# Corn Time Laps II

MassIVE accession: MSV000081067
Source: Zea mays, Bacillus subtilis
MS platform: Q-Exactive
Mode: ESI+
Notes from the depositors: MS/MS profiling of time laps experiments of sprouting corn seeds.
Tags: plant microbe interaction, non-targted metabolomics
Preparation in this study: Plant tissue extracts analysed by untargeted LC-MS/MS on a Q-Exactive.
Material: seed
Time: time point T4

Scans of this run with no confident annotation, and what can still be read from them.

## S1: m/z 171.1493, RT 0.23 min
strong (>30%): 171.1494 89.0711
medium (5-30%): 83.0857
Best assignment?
Ion C9H19N2O+, likely [M+H]+ of C9H18N2O; structure open. Confidence 0.89.
Structure candidates for C9H18N2O [M+H]+, most likely first: 3-Cyclohexyl-1,1-dimethylurea, CN(C)C(=O)NC1CCCCC1: 0.25; 1-Cyclohexyl-3-ethylurea, CCNC(=O)NC1CCCCC1: 0.05; other: 0.70

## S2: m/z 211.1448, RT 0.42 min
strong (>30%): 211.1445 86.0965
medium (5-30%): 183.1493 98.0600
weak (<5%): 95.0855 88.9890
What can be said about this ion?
Neutral losses: CO to 183.1493. Fragments: 183.1493 C10H19N2O+, 98.0600 C5H8NO+, 95.0855 C7H11+, 86.0965 C5H12N+. Ion C11H19N2O2+, likely [M+H]+ of C11H18N2O2; structure open. Class: Carboxylic acids and derivatives. Confidence 0.78.
Structure candidates for C11H18N2O2 [M+H]+, most likely first: Cyclo(proline-leucine), CC(C)CC1NC(=O)C2CCCN2C1=O: 0.30; other: 0.70

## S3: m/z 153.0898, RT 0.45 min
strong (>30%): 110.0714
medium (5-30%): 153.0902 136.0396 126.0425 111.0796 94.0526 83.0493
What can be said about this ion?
Ion C9H13O2+, likely [M+H]+ of C9H12O2; structure open.

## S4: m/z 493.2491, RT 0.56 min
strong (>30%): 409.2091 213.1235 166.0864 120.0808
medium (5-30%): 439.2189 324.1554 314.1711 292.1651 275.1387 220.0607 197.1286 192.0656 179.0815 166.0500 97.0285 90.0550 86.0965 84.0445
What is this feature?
Neutral losses: 3 H2O to 439.2189. Ion formula probably C20H37N4O10+. Confidence 0.51.

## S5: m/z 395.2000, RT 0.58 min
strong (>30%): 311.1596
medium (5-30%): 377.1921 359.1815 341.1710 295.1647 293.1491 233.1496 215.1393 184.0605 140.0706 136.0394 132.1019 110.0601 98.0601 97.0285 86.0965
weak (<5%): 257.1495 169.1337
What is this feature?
Ion C16H31N2O9+, likely [M+H]+ of C16H30N2O9; structure open. Class: Carboxylic acids and derivatives. Confidence 0.88.

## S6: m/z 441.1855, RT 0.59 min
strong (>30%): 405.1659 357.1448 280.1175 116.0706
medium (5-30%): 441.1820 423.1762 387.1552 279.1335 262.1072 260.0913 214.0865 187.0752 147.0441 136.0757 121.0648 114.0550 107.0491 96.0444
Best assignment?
Neutral losses: H2O to 423.1762, 2 H2O to 405.1659, C6H10O5 to 279.1335. Ion C20H29N2O9+, likely [M+H]+ of C20H28N2O9; structure open. Confidence 0.81.
Structure candidates for C20H28N2O9 [M+H]+, most likely first: O=C(CNC(Cc1ccc(O)cc1)C(=O)N1CCCC1C(=O)O)C(O)C(O)C(O)CO (in silico): 0.09; O=C(O)C1CCCN1C(=O)C(Cc1ccc(O)cc1)NCC1(O)OC(CO)C(O)C1O (in silico): 0.05; other: 0.86

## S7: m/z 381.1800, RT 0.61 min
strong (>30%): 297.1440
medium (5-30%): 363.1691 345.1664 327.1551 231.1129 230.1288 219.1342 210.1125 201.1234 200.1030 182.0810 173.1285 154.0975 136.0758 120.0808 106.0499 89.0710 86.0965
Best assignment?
Neutral losses: H2O to 363.1691. Low-mass fragments fit 136.0758 C8H10NO+, 120.0808 C8H10N+, 86.0965 C5H12N+. Tentative formulas, best first: C14H29N4O6S+ 0.35.

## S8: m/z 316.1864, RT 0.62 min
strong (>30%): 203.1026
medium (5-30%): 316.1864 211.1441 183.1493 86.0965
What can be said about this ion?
Tentatively Ile-Pro-Ser, CCC(C)C(N)C(=O)N1CCCC1C(=O)NC(CO)C(=O)O or a related isomer (C14H25N3O5, [M+H]+). Class: Polypeptides. Confidence 0.52.
Structure candidates for C14H25N3O5 [M+H]+, most likely first: Ile-Pro-Ser, CCC(C)C(N)C(=O)N1CCCC1C(=O)NC(CO)C(=O)O: 0.25; Leu-Pro-Ser, CC(C)CC(N)C(=O)N1CCCC1C(=O)NC(CO)C(=O)O: 0.20; other: 0.55

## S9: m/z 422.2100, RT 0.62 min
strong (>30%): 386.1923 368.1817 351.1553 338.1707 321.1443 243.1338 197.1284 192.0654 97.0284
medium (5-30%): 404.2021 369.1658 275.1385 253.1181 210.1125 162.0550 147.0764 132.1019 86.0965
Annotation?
Low-mass fragments fit 147.0764 C5H11N2O3+, 86.0965 C5H12N+.

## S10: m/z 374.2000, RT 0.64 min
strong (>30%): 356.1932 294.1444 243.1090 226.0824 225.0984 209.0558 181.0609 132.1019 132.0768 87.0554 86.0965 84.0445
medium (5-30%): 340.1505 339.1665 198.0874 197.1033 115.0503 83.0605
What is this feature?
Low-mass fragments fit 87.0554 C3H7N2O+, 86.0965 C5H12N+, 84.0445 C4H6NO+.

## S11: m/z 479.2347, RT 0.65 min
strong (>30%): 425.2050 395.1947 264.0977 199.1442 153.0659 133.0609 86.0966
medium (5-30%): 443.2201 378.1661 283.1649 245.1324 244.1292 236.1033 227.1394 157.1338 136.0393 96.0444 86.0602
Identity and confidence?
Neutral losses: 3 H2O to 425.2050. Low-mass fragments fit 157.1338 C8H17N2O+, 86.0966 C5H12N+, 86.0602 C4H8NO+. Tentative formulas, best first: C19H35N4O10+ 0.15.

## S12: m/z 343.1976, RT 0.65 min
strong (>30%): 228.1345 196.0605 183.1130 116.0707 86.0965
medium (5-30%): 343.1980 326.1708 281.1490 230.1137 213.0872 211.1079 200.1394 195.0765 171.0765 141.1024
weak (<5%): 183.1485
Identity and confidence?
Fragments: 228.1345 C10H18N3O3+, 116.0707 C5H10NO2+, 86.0965 C5H12N+. Tentatively Leu-Asn-Pro, CC(C)CC(N)C(=O)NC(CC(N)=O)C(=O)N1CCCC1C(=O)O or a related isomer (C15H26N4O5, [M+H]+). Class: Polypeptides. Confidence 0.54.
Structure candidates for C15H26N4O5 [M+H]+, most likely first: Leu-Asn-Pro, CC(C)CC(N)C(=O)NC(CC(N)=O)C(=O)N1CCCC1C(=O)O: 0.54; Ile-Asn-Pro, CCC(C)C(N)C(=O)NC(CC(N)=O)C(=O)N1CCCC1C(=O)O: 0.08; other: 0.38

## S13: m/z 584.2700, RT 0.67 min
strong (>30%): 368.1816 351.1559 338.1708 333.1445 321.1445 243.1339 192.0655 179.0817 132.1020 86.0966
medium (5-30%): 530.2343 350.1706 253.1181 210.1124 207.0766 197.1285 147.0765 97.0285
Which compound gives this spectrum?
Low-mass fragments fit 147.0765 C5H11N2O3+, 97.0285 C5H5O2+, 86.0966 C5H12N+.

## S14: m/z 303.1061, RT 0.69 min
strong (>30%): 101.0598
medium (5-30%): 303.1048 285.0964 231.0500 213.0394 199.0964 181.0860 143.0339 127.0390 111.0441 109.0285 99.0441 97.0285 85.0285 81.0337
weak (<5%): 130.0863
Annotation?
Neutral losses: H2O to 285.0964. Ion formula probably C13H19O8+. Another ion of the same compound would help confirm this. Confidence 0.83.

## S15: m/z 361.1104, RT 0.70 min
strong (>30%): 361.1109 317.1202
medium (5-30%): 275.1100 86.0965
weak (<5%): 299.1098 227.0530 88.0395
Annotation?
Neutral losses: CO2 to 317.1202, C3H2O3 to 275.1100. Low-mass fragments fit 86.0965 C5H12N+.
